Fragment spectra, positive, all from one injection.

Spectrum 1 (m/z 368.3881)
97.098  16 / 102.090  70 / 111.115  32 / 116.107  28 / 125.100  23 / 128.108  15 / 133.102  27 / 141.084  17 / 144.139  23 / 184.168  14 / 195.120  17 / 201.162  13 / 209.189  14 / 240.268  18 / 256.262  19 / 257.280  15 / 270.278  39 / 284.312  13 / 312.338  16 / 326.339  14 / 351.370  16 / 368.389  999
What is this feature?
Best ion formula, uncertain: C24H50NO+. Retention 568 s.

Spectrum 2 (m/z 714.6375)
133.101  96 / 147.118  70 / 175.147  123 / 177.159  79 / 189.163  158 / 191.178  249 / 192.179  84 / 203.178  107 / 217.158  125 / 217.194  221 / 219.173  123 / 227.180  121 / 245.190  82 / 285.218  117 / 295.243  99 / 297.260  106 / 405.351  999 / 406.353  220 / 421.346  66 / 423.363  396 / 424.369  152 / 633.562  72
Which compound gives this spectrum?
C46H84NO4+; most likely C46H80O4 as [M+NH4]+. No structure assigned. Some main peaks are unassigned, so the spectrum may be mixed. Retention 603 s.

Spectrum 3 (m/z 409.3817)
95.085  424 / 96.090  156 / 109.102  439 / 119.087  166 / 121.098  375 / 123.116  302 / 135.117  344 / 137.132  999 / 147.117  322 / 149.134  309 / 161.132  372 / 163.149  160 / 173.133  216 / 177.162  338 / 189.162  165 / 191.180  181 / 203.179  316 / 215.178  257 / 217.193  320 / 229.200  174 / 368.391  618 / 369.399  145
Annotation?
Composition C30H49+; not identified further. Retention 567 s.

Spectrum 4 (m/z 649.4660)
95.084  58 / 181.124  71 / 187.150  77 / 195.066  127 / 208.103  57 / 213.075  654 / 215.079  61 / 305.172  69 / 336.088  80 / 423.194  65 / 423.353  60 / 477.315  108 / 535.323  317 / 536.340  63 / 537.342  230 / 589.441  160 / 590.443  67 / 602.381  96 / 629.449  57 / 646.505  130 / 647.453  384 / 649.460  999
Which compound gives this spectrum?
Formula: undetermined. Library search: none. Retention 561 s.

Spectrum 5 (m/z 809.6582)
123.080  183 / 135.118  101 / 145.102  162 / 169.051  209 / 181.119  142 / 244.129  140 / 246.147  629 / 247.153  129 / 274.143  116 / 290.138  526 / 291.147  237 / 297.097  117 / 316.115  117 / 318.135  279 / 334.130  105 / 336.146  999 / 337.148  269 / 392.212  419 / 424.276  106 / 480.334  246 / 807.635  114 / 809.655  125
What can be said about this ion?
By mass alone: 123.080 C8H11O+. Formula: undetermined. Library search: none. Retention 596 s.

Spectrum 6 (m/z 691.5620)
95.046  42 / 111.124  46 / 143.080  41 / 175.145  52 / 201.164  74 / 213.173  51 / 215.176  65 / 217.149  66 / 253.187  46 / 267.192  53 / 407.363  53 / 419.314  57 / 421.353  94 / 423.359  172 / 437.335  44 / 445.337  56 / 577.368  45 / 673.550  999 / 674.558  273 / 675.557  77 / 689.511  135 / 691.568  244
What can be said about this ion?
Neutral losses: H2O to 673.550. Formula candidates: C41H75N2O6+ (score 0.48, explains 71%). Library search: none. Retention 603 s.

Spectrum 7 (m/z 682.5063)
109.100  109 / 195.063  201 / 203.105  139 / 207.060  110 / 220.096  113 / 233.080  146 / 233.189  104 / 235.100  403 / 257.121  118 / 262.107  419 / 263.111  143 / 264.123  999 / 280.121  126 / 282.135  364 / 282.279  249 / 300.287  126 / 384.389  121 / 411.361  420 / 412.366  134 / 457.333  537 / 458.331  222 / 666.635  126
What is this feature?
Best ion formula, uncertain: C42H68NO6+. A better scan would help confirm this. Estimated probability 0.72. Retention 566 s.
Peak assignments: 457.333: C29H45O4+ | 411.361: C29H47O+ | 282.279: C18H36NO+ | 282.135: C14H20NO5+ | 264.123: C14H18NO4+ | 262.107: C14H16NO4+ | 257.121: C19H15N+• | 235.100: C16H13NO+• | 233.189: C16H25O+ | 233.080: C13H13O4+ | 220.096: C12H14NO3+

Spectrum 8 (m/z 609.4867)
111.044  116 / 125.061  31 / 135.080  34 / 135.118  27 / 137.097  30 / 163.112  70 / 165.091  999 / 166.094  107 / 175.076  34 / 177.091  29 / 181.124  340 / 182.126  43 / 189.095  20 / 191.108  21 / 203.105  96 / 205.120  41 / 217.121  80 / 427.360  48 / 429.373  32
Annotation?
Best ion formula, uncertain: C40H65O4+. A better scan would help confirm this. Estimated probability 0.81. Retention 574 s.
Peak assignments: 165.091: C10H13O2+ | 163.112: C11H15O+ | 111.044: C6H7O2+

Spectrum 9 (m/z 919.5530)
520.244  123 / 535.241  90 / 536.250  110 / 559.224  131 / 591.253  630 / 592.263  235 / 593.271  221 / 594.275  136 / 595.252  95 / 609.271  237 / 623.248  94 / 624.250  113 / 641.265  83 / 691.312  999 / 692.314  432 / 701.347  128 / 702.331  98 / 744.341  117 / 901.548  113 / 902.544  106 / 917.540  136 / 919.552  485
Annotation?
Best ion formula, uncertain: C55H75N4O8+. A better scan would help confirm this. Estimated probability 0.81. Retention 589 s.
Peak assignments: 919.552: C55H75N4O8+ precursor | 901.548: C55H73N4O7+ | 701.347: C45H49O7+ | 691.312: C40H43N4O7+ | 623.248: C35H35N4O7+ | 609.271: C35H37N4O6+ | 595.252: C34H35N4O6+ | 593.271: C32H39N3O8+• | 592.263: C32H38N3O8+ | 559.224: C35H31N2O5+ | 536.250: C30H36N2O7+• | 535.241: C30H35N2O7+ | 520.244: C29H34N3O6+

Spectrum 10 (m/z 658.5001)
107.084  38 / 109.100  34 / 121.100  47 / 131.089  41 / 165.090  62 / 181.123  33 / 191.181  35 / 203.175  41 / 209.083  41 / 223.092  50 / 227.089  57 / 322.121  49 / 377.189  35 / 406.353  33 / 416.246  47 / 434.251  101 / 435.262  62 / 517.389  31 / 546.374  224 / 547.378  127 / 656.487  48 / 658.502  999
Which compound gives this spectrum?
Formula: undetermined. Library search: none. Retention 570 s.

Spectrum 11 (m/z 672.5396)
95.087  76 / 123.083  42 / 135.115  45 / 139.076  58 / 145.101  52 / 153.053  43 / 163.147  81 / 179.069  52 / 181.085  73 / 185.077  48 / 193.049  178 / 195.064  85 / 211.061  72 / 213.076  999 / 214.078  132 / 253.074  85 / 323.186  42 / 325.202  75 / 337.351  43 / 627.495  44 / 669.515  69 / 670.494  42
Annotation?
By mass alone: 163.147 C12H19+. Formula: undetermined. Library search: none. Retention 559 s.

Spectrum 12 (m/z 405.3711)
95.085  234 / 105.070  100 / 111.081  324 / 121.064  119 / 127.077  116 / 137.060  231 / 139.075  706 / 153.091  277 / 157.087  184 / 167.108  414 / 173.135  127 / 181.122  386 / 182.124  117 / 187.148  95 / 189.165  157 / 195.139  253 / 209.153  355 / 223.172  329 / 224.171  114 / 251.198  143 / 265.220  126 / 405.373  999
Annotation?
Best ion formula, uncertain: C27H49O2+. A better scan would help confirm this. Estimated probability 0.77. Retention 559 s.
Peak assignments: 405.373: C27H49O2+ precursor | 209.153: C13H21O2+ | 195.139: C12H19O2+ | 187.148: C14H19+ | 181.122: C11H17O2+ | 153.091: C9H13O2+ | 139.075: C8H11O2+ | 137.060: C8H9O2+ | 111.081: C7H11O+ | 105.070: C8H9+ | 95.085: C7H11+

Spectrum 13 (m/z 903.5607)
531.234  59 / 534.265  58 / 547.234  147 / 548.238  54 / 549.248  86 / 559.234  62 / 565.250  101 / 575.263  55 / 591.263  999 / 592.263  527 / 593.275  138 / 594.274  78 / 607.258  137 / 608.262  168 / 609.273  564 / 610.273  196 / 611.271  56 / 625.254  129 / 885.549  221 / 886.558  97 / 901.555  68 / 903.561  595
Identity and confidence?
C55H75N4O7+; most likely C55H74N4O7 as [M+H]+. No structure assigned. Estimated probability 0.83. Retention 593 s.
Peak assignments: 885.549: C55H73N4O6+ | 609.273: C35H37N4O6+ | 608.262: C37H38NO7+ | 607.258: C37H37NO7+• | 593.275: C35H37N4O5+ | 591.263: C35H35N4O5+ | 575.263: C35H35N4O4+ | 559.234: C34H31N4O4+ | 549.248: C33H33N4O4+ | 547.234: C33H31N4O4+ | 534.265: C35H36NO4+

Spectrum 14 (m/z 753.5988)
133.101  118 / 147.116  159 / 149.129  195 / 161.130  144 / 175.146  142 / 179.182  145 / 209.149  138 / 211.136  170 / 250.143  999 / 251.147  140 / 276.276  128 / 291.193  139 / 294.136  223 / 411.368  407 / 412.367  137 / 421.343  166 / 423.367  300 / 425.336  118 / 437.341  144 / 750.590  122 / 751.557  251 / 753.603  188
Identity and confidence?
Best ion formula, uncertain: C43H81N2O8+. A better scan would help confirm this. Retention 562 s.

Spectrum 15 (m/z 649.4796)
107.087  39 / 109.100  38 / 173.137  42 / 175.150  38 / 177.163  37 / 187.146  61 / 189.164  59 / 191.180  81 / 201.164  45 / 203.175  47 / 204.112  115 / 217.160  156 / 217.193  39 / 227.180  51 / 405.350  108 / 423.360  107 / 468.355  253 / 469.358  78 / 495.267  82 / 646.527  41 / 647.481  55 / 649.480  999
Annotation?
Formula: undetermined. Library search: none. Retention 574 s.

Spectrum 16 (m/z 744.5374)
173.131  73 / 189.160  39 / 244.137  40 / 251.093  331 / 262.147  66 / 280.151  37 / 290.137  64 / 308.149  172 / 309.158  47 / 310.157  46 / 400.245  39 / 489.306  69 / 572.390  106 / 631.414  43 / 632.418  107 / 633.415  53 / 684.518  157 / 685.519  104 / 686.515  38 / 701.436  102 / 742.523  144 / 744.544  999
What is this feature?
Neutral losses: C2H4O2 to 684.518. By mass alone: 173.131 C13H17+. Formula: undetermined. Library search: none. Retention 565 s.

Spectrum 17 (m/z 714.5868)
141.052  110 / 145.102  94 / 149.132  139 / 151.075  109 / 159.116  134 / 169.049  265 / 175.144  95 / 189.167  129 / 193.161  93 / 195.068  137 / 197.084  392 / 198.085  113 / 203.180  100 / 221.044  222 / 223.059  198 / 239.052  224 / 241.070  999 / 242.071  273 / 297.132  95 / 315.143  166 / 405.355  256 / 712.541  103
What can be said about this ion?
Best ion formula, uncertain: C41H80NO8+. Estimated probability 0.60. Retention 594 s.
Peak assignments: 405.355: C23H49O5+ | 315.143: C15H23O7+ | 297.132: C15H21O6+ | 241.070: C11H13O6+ | 223.059: C11H11O5+ | 221.044: C11H9O5+ | 203.180: C15H23+ | 197.084: C13H11NO+• | 195.068: C13H9NO+• | 169.049: C8H9O4+ | 159.116: C12H15+ | 151.075: C9H11O2+ | 149.132: C11H17+

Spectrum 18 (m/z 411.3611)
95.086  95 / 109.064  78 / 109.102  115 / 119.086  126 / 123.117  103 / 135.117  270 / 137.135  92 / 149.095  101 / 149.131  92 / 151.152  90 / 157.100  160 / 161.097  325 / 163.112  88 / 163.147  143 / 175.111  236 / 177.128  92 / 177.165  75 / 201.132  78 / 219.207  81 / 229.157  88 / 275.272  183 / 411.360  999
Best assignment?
Composition C29H47O+; not identified further. A better scan would help confirm this. Retention 577 s.

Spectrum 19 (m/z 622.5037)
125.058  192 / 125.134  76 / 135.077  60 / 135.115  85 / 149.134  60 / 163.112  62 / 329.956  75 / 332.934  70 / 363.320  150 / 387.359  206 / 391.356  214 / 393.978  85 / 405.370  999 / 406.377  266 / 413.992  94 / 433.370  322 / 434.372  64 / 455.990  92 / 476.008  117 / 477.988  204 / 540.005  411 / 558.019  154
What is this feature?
Best ion formula, uncertain: C37H68NO6+. A better scan would help confirm this. Retention 590 s.

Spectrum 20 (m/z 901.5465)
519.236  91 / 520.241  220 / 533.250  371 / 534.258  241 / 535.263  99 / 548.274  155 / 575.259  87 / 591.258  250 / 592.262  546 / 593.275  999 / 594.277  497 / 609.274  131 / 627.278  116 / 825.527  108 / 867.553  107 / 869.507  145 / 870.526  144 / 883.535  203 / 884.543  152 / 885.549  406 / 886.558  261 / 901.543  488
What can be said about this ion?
Best ion formula, uncertain: C55H73N4O7+. A better scan would help confirm this. Estimated probability 0.82. Retention 584 s.
Peak assignments: 901.543: C55H73N4O7+ precursor | 884.543: C55H72N4O6+• | 883.535: C55H71N4O6+ | 870.526: C54H70N4O6+• | 627.278: C35H39N4O7+ | 609.274: C37H39NO7+• | 593.275: C35H37N4O5+ | 591.258: C35H35N4O5+ | 548.274: C31H38N3O6+ | 534.258: C30H36N3O6+ | 533.250: C32H37O7+ | 520.241: C38H32O2+•

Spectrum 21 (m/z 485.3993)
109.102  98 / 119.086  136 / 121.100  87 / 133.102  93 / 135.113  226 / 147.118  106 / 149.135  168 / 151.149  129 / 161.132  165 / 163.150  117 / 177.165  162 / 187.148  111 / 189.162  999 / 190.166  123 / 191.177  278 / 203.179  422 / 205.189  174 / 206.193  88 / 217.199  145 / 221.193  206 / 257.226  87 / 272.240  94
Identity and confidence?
C32H53O3+; most likely C32H52O3 as [M+H]+. No structure assigned. Some main peaks are unassigned, so the spectrum may be mixed. Retention 561 s.

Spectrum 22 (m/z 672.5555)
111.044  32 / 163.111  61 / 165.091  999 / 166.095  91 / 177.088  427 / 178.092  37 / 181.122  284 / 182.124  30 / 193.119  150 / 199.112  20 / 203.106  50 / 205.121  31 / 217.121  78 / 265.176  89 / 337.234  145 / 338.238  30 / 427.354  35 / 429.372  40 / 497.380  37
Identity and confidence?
Best ion formula, uncertain: C42H74NO5+. A better scan would help confirm this. Estimated probability 0.79. Retention 575 s.
Peak assignments: 429.372: C29H49O2+ | 217.121: C14H17O2+ | 203.106: C13H15O2+ | 181.122: C11H17O2+ | 165.091: C10H13O2+ | 163.111: C11H15O+

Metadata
Sample origin: Atta texana
Acquired on: maXis
Run details: method: C18 reversed phase LC, maXis Q-TOF, ESI positive; material: fungus garden; extract: dichloromethane-methanol (2:1); setting: fungus garden layer C
Dataset: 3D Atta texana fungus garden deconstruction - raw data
